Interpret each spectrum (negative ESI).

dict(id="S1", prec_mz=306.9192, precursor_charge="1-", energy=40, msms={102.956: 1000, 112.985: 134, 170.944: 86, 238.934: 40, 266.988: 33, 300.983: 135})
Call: Reads as inorganic or metal-containing ion. RT = 10.1 min

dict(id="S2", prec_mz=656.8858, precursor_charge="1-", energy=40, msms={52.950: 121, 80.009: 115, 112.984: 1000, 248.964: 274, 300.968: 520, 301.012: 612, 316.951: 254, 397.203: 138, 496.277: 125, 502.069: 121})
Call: Reads as inorganic or metal-containing ion. RT = 10.1 min

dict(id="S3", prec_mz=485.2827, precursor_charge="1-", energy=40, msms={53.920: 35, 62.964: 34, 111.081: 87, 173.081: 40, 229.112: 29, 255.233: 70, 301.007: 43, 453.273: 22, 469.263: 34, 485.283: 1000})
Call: Tentative composition C29H42O4P-. RT = 10.1 min

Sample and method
Organism or sample type: Triticum aestivum
MS platform: Thermo Q Exactive HF-X Orbitrap
Preparation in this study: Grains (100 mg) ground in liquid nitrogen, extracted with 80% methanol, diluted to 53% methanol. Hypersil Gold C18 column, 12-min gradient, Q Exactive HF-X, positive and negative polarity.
Method: negative polarity, C18
Extract: 80% methanol
Strain: Zhoumai 22
Material: grain
Run details: sample source: wheat grains
Study: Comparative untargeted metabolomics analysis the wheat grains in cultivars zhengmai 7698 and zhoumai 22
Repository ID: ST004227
